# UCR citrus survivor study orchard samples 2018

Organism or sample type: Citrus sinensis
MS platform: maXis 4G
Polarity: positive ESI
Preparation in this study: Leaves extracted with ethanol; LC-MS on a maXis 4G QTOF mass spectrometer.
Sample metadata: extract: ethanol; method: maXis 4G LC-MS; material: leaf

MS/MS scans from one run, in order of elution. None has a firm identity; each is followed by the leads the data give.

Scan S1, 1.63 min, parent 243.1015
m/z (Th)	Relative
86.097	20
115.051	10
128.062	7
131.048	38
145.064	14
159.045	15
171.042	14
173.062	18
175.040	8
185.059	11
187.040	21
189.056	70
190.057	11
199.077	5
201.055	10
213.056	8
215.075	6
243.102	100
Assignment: Neutral losses: C3H6 to 201.055. Fragments with one fitting formula: 86.097 C5H12N+.

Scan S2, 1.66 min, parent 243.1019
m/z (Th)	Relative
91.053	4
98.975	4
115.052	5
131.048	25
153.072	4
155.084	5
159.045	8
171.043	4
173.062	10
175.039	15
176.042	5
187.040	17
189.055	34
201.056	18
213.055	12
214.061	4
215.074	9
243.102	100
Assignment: Ion formula C15H15O3+; adduct and structure open. This scan alone may not settle the call.

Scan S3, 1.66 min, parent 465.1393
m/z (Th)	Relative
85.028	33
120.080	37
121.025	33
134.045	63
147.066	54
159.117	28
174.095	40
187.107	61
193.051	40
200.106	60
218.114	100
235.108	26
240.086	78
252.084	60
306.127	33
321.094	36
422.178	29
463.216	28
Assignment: Fragments with one fitting formula: 159.117 C12H15+, 120.080 C8H10N+, 85.028 C4H5O2+.

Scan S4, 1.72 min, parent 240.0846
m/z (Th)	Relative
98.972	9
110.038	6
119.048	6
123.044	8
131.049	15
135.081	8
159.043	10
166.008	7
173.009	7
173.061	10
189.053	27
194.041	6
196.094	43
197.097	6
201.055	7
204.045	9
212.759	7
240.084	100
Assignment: Ion formula probably C9H15NNaO5+. Another ion of the same compound would help confirm this.

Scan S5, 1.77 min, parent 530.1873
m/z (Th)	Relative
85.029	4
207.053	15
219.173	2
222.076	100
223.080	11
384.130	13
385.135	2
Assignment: Ion C23H32NO13+, likely [M+H]+ of C23H31NO13; structure open. (p = 0.78).
Peak formulas, by exact mass: 85.029 = C4H5O2+; 207.053 = C10H9NO4+•; 222.076 = C11H12NO4+; 384.130 = C17H22NO9+

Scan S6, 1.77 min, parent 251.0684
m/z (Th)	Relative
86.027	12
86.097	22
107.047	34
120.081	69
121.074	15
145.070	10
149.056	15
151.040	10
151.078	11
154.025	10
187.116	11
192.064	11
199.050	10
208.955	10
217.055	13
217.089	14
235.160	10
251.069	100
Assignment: Fragments with one fitting formula: 120.081 C8H10N+, 86.097 C5H12N+.

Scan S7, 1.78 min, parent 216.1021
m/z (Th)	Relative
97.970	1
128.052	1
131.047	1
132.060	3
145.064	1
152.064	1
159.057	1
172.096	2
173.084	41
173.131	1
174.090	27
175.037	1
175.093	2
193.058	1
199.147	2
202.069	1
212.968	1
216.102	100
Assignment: Ion formula C13H14NO2+; adduct and structure open. This scan alone may not settle the call.

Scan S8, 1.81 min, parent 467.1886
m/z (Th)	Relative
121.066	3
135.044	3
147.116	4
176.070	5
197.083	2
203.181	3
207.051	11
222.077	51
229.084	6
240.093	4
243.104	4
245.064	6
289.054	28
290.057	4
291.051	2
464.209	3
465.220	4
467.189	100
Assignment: Fragments with one fitting formula: 147.116 C11H15+.

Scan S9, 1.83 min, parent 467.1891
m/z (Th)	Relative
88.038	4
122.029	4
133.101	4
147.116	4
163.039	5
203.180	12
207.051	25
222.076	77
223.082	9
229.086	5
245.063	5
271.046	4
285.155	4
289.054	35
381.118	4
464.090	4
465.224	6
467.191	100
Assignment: Fragments with one fitting formula: 147.116 C11H15+, 133.101 C10H13+.

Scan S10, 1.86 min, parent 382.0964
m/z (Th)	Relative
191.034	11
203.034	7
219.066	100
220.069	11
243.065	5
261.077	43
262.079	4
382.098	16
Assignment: Ion formula probably C17H20NO7S+. (p = 0.78).
Peak formulas, by exact mass: 191.034 = C10H7O4+; 203.034 = C11H7O4+; 219.066 = C12H11O4+; 243.065 = C14H11O4+; 382.098 = C17H20NO7S+ precursor

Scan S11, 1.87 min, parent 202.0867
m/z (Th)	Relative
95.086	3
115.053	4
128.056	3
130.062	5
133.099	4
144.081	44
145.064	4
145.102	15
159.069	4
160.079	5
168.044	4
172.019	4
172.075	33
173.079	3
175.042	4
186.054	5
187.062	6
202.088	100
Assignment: Neutral losses: CH2O to 172.075. Fragments with one fitting formula: 144.081 C10H10N+.

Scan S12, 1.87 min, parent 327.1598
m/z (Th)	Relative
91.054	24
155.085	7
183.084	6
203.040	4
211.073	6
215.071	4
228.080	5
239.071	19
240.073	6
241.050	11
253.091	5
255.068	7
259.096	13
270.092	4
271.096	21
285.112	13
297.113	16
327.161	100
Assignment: Formula candidates: C20H23O4+ (58% of fragment height). If C20H23O4+: peaks explained: 297.113 C18H17O4+, 285.112 C17H17O4+, 271.096 C16H15O4+, 259.096 C15H15O4+, 241.050 C14H9O4+, 239.071 C15H11O3+, 215.071 C13H11O3+, 155.085 C12H11+, 91.054 C7H7+. Neutral losses: C3H6 to 285.112, C4H8 to 271.096, C5H8 to 259.096.

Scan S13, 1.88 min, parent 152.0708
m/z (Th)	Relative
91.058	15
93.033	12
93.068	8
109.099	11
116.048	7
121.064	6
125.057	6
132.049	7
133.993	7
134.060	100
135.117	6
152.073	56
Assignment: Formula candidates: C8H10NO2+ (41% of fragment height). If right, neutral C8H9NO2, [M+H]+. If C8H10NO2+: main product ions: 134.060 C8H8NO+, 93.033 C6H5O+. Neutral losses: H2O to 134.060.

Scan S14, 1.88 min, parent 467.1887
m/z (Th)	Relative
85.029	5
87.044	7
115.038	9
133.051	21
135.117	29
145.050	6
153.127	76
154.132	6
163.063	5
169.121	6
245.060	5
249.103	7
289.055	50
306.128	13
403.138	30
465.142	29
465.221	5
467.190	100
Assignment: Fragments with one fitting formula: 153.127 C10H17O+, 135.117 C10H15+, 115.038 C5H7O3+, 87.044 C4H7O2+, 85.029 C4H5O2+.

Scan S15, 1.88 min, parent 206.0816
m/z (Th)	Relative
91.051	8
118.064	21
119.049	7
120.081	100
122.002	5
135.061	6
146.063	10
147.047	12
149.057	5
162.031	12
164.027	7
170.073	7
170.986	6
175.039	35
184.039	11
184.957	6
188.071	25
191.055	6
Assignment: Formula candidates: C11H12NO3+ (46% of fragment height). If right, neutral C11H11NO3, [M+H]+. If C11H12NO3+: peaks explained: 188.071 C11H10NO2+, 175.039 C10H7O3+, 120.081 C8H10N+, 119.049 C8H7O+, 118.064 C8H8N+. Neutral losses: H2O to 188.071, CH5N to 175.039, C3H2O3 to 120.081.

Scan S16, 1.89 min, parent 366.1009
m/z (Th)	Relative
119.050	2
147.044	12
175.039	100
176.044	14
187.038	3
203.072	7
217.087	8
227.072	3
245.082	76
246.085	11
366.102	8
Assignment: Ion formula probably C17H20NO6S+. (p = 0.83).
Peak formulas, by exact mass: 147.044 = C9H7O2+; 175.039 = C10H7O3+; 245.082 = C14H13O4+; 366.102 = C17H20NO6S+ precursor

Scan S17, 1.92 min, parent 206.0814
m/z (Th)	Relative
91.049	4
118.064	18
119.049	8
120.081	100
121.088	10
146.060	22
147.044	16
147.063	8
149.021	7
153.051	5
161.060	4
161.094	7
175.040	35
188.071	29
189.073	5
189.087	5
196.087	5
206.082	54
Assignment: Neutral losses: H2O to 188.071, CH5N to 175.040, C2H4O2 to 146.060, C3H2O3 to 120.081. Fragments with one fitting formula: 120.081 C8H10N+, 118.064 C8H8N+.

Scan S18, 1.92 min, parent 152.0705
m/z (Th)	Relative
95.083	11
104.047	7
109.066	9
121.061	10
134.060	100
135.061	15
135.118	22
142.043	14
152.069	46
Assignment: Ion formula C8H10NO2+; adduct and structure open. This scan alone may not settle the call. (p = 0.98).
Peak formulas, by exact mass: 134.060 = C8H8NO+ (loss of H2O); 152.069 = C8H10NO2+ precursor
Chance of each structure for C8H11NO3 [M+H-H2O]+: pyridoxine, Cc1ncc(CO)c(CO)c1O 0.30; not listed 0.70

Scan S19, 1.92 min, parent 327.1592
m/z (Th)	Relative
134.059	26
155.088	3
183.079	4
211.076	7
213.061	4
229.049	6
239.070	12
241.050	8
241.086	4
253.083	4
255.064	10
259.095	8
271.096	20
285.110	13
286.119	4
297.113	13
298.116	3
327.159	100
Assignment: Ion C20H23O4+, likely [M+H]+ of C20H22O4; structure open. (p = 0.93).
Peak formulas, by exact mass: 183.079 = C13H11O+; 211.076 = C14H11O2+; 229.049 = C13H9O4+ (loss of C7H14); 239.070 = C15H11O3+ (loss of C5H12O); 241.050 = C14H9O4+ (loss of C6H14); 241.086 = C15H13O3+ (loss of C5H10O); 255.064 = C15H11O4+ (loss of C5H12); 259.095 = C15H15O4+ (loss of C5H8); 271.096 = C16H15O4+ (loss of C4H8); 285.110 = C17H17O4+ (loss of C3H6); 286.119 = C17H18O4+•; 297.113 = C18H17O4+ (loss of C2H6); 327.159 = C20H23O4+ precursor
Chance of each structure for C20H22O4 [M+H]+: Dentatin, C=CC(C)(C)c1c2c(c(OC)c3ccc(=O)oc13)C=CC(C)(C)O2 0.29; C=CC(C)(C)c1c(OC)c2c(c3ccc(=O)oc13)OC(C)(C)C=C2 0.17; not listed 0.54

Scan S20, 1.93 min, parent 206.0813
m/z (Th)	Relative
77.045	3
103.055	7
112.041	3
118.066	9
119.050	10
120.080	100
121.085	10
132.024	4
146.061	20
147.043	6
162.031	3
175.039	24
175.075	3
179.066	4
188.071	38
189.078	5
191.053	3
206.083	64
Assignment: Formula candidates: C11H12NO3+ (50% of fragment height). If right, neutral C11H11NO3, [M+H]+. If C11H12NO3+: assigned ions: 188.071 C11H10NO2+, 175.039 C10H7O3+, 120.080 C8H10N+, 119.050 C8H7O+, 103.055 C8H7+. Neutral losses: H2O to 188.071, CH5N to 175.039, C2H4O2 to 146.061, C3H2O3 to 120.080.

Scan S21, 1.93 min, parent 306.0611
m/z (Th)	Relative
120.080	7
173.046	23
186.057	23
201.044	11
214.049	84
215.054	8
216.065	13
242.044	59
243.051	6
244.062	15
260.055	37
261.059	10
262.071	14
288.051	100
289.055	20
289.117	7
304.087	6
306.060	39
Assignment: Ion C14H12NO7+, likely [M+H]+ of C14H11NO7; structure open. (p = 0.85).
Peak formulas, by exact mass: 214.049 = C12H8NO3+ (loss of C2H4O4); 216.065 = C12H10NO3+ (loss of C2H2O4); 242.044 = C13H8NO4+ (loss of CH2O2 + H2O); 260.055 = C13H10NO5+ (loss of CH2O2); 262.071 = C13H12NO5+ (loss of CO2); 288.051 = C14H10NO6+ (loss of H2O); 306.060 = C14H12NO7+ precursor
Chance of each structure for C14H11NO7 [M+H]+: 2-[(8-methoxy-2-oxochromen-3-yl)amino]but-2-enedioic acid, COc1cccc2cc(NC(=CC(=O)O)C(=O)O)c(=O)oc12 0.08; 2-[(6-methoxy-2-oxochromen-3-yl)amino]but-2-enedioic acid, COc1ccc2oc(=O)c(NC(=CC(=O)O)C(=O)O)cc2c1 0.03; not listed 0.89

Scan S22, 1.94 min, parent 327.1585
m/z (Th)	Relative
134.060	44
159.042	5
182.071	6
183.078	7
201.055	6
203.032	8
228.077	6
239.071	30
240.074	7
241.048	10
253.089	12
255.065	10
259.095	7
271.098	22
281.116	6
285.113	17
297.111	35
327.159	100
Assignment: Ion C20H23O4+, likely [M+H]+ of C20H22O4; structure open. (p = 0.93).
Peak formulas, by exact mass: 201.055 = C12H9O3+; 228.077 = C14H12O3+•; 241.048 = C14H9O4+ (loss of C6H14); 255.065 = C15H11O4+ (loss of C5H12); 271.098 = C16H15O4+ (loss of C4H8); 281.116 = C18H17O3+ (loss of C2H6O); 285.113 = C17H17O4+ (loss of C3H6); 297.111 = C18H17O4+ (loss of C2H6); 327.159 = C20H23O4+ precursor
Chance of each structure for C20H22O4 [M+H]+: Dentatin, C=CC(C)(C)c1c2c(c(OC)c3ccc(=O)oc13)C=CC(C)(C)O2 0.29; C=CC(C)(C)c1c(OC)c2c(c3ccc(=O)oc13)OC(C)(C)C=C2 0.17; not listed 0.54

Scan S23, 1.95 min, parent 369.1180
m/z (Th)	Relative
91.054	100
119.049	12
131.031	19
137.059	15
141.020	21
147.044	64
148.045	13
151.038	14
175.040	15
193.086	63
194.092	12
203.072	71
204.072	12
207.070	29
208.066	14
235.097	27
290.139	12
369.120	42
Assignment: Ion C17H21O9+, likely [M+H]+ of C17H20O9; structure open. (p = 0.82).
Peak formulas, by exact mass: 91.054 = C7H7+; 119.049 = C8H7O+; 137.059 = C8H9O2+; 147.044 = C9H7O2+; 151.038 = C8H7O3+; 193.086 = C11H13O3+; 235.097 = C13H15O4+; 369.120 = C17H21O9+ precursor

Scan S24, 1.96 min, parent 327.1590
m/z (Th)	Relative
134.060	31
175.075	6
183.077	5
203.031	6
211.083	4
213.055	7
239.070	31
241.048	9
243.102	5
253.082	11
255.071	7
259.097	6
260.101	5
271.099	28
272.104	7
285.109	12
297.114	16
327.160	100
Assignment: Ion formula C20H23O4+; adduct and structure open. This scan alone may not settle the call.

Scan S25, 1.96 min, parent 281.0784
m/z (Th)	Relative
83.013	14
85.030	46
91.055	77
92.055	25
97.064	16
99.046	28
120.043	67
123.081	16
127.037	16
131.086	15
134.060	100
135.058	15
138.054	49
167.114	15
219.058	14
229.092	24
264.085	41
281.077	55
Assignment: Ion formula probably C15H14NaO4+. Much of the strong signal is not assigned to this ion.
